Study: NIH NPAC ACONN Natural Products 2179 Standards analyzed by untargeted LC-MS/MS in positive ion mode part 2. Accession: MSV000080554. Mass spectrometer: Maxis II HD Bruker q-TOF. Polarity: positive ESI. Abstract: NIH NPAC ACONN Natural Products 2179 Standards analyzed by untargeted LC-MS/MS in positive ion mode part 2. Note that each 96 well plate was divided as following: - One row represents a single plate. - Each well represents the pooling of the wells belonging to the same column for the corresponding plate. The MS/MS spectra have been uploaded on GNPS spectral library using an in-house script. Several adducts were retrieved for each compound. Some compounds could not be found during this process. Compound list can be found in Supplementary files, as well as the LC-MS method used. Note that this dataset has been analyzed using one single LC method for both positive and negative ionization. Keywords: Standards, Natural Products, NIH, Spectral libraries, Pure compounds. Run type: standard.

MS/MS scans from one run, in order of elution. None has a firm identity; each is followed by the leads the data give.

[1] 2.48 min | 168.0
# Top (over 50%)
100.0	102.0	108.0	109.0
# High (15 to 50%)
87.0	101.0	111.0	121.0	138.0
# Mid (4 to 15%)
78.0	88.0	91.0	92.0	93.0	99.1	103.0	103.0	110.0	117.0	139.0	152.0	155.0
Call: Reads as magnesium adduct ion (MgC5H8N2OS+). (p = 0.67)

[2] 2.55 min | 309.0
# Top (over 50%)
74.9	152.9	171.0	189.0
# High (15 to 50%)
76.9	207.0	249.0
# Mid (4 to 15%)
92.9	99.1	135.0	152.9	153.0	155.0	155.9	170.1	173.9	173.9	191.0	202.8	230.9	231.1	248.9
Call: Likely inorganic or metal-containing ion. (p = 0.80)

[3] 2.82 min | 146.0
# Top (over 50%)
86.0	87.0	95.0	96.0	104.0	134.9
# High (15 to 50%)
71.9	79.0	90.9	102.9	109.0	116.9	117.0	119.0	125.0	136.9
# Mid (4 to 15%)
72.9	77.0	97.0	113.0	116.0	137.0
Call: Likely inorganic or metal-containing ion. This scan alone may not settle the call. (p = 0.76)

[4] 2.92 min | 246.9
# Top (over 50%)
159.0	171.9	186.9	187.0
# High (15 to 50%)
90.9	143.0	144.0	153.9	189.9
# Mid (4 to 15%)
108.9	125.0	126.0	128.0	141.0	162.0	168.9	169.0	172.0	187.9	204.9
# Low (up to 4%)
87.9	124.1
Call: Likely inorganic or metal-containing ion. This scan alone may not settle the call. (p = 0.54)

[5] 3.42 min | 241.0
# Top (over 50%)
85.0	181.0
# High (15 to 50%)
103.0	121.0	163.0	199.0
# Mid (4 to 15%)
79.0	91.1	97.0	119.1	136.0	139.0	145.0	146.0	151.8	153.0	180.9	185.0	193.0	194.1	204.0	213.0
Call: Likely inorganic or metal-containing ion. (p = 0.80)

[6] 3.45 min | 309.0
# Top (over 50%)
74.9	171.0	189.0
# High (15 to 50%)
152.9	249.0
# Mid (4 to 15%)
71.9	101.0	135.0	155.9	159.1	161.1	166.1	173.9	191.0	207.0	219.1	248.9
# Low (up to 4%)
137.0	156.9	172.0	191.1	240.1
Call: Likely inorganic or metal-containing ion. (p = 0.80)

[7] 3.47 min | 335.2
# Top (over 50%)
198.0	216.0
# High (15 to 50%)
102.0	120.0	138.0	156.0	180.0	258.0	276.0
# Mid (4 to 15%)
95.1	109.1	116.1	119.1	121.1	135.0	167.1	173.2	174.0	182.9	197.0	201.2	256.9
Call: Ion formula probably C20H31O4+. This scan alone may not settle the call.

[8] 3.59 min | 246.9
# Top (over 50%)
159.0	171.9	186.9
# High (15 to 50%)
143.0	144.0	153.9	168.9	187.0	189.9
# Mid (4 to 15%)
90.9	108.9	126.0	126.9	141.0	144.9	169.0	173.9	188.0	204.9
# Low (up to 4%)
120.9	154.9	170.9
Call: Likely inorganic or metal-containing ion. This scan alone may not settle the call. (p = 0.67)

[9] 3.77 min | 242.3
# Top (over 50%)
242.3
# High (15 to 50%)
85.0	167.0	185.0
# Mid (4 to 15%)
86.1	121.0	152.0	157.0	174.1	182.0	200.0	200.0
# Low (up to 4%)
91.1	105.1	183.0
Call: Ion formula probably C16H36N+. This scan alone may not settle the call.

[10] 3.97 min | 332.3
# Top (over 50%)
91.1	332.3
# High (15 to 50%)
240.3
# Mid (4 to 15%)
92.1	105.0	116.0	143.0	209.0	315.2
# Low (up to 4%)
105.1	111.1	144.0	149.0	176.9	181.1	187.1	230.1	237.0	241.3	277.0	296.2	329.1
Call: [M]+ of C23H42N; probably Benzyl-dimethyl-tetradecylammonium, CCCCCCCCCCCCCC[N+](C)(C)Cc1ccccc1 or a near isomer. This scan alone may not settle the call. (p = 0.74).
Chance of each structure: Benzyl-dimethyl-tetradecylammonium, CCCCCCCCCCCCCC[N+](C)(C)Cc1ccccc1 as [M]+ (0.42); Piptamine(antibiotic), CCCCCCCCCCCCCCCN(C)Cc1ccccc1 as [M+H]+ (0.06); N-benzylhexadecan-1-amine, CCCCCCCCCCCCCCCCNCc1ccccc1 as [M+H]+ (0.05); other (0.47)

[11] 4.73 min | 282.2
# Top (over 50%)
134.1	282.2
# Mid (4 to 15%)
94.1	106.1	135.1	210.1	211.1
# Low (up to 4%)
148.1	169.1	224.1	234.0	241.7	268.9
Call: Tentatively N-phenyl-4-(2,4,4-trimethylpentan-2-yl)aniline, CC(C)(C)CC(C)(C)c1ccc(Nc2ccccc2)cc1 (C20H27N, [M+H]+). Class: Benzene and substituted derivatives. (p = 0.55).
Chance of each structure for C20H27N [M+H]+: N-phenyl-4-(2,4,4-trimethylpentan-2-yl)aniline, CC(C)(C)CC(C)(C)c1ccc(Nc2ccccc2)cc1 (0.55); DBDPA, CC(C)(C)c1ccc(Nc2ccc(C(C)(C)C)cc2)cc1 (0.10); 4-(2-methylheptan-2-yl)-N-phenylaniline, CCCCCC(C)(C)c1ccc(Nc2ccccc2)cc1 (0.06); other (0.29)

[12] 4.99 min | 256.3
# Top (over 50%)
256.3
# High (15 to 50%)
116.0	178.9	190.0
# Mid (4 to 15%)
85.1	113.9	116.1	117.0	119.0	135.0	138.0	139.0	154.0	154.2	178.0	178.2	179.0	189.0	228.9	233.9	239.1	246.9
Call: Ion formula probably C16H34NO+. This scan alone may not settle the call.

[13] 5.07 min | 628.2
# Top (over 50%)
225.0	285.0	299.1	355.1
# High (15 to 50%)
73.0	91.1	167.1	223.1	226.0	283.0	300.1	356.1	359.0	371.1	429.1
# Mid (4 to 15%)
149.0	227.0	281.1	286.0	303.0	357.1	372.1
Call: Likely siloxane background ion. (p = 0.95)

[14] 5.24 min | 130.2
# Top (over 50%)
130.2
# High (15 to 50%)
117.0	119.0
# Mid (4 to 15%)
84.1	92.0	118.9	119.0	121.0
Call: Ion formula probably C8H20N+.

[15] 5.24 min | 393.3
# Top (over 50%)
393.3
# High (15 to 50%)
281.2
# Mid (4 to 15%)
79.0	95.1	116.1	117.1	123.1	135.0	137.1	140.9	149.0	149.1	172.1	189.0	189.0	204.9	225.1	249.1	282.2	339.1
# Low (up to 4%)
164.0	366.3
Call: Ion formula C22H42NaO4+; adduct and structure open. This scan alone may not settle the call.

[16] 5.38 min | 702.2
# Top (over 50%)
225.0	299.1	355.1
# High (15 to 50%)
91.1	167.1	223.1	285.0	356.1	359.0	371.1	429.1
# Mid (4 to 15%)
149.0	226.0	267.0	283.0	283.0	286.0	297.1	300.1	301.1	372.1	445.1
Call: Likely siloxane background ion. (p = 0.95)

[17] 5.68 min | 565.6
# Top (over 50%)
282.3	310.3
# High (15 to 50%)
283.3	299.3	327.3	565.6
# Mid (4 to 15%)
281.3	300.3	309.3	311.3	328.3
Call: [M+H]+ of C36H72N2O2; probably N-[2-(hexadecanoylamino)ethyl]octadecanamide, CCCCCCCCCCCCCCCCCC(=O)NCCNC(=O)CCCCCCCCCCCCCCC or a near isomer. Class: Fatty Acyls. (p = 0.73).
Chance of each structure for C36H72N2O2 [M+H]+: N-[2-(hexadecanoylamino)ethyl]octadecanamide, CCCCCCCCCCCCCCCCCC(=O)NCCNC(=O)CCCCCCCCCCCCCCC (0.73); other (0.27)

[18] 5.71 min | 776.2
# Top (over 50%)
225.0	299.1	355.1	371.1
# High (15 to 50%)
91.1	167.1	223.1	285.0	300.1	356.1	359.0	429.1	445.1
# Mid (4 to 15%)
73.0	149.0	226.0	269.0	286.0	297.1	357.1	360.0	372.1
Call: Likely siloxane background ion. (p = 0.95)

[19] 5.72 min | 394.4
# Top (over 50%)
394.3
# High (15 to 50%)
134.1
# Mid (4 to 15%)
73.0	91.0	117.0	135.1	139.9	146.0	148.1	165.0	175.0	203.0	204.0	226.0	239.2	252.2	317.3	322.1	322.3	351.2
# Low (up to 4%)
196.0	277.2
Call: Ion formula probably C28H44N+. This scan alone may not settle the call.

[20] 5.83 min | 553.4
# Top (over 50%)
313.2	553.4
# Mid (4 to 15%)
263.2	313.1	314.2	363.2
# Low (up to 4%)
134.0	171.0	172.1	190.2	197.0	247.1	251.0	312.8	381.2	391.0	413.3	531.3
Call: Ion formula probably C30H58NaO5S+. (p = 0.71).
Chance of each structure for C30H58O5S [M+Na]+: Didodecyl 3,3'-sulphinylbispropionate, CCCCCCCCCCCCOC(=O)CC[S+]([O-])CCC(=O)OCCCCCCCCCCCC (0.37); other (0.63)

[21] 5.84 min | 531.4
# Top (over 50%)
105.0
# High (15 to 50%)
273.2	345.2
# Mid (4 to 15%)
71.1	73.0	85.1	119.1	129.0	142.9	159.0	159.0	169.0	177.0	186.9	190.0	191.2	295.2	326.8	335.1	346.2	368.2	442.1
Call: [M+H]+ of C30H58O5S; a weak lead is CCCCCCCCCCCCOC(=O)CCSCCC(=O)OCCCCCCC(O)CCCCC or something close to it. (p = 0.56).
Chance of each structure for C30H58O5S [M+H]+: Didodecyl 3,3'-sulphinylbispropionate, CCCCCCCCCCCCOC(=O)CC[S+]([O-])CCC(=O)OCCCCCCCCCCCC (0.30); CCCCCCCCCCCCOC(=O)CCSCCC(=O)OCCCCCCC(O)CCCCC (0.06); other (0.64)

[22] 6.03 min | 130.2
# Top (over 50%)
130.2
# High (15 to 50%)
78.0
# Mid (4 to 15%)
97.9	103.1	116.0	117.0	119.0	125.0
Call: Ion formula probably C8H20N+.
